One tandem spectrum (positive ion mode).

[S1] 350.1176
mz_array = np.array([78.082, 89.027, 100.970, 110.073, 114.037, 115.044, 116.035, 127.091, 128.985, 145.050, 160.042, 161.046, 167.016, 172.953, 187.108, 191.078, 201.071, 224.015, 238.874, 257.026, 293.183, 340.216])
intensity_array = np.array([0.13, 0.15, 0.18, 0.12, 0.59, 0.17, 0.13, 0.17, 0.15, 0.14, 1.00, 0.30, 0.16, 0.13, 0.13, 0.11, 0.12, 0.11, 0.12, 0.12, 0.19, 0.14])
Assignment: Ion formula probably C16H20N3O4S+. A better scan would help confirm this. Retention 3.7 min.

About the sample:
Organism or sample type: Mus musculus
Instrument: maXis
Preparation in this study: Tissue and swab extracts in ethanol-water (9:1) or methanol-water (1:1) with sulfa drug internal standards; reverse phase C18 LC-MS, ESI positive, maXis impact HD QTOF.
This injection: health: healthy; genotype: specific pathogen free; extract: ethanol-water (9:1); method: extraction ethanol-water (9:1); C18 positive ESI; sex: female
Data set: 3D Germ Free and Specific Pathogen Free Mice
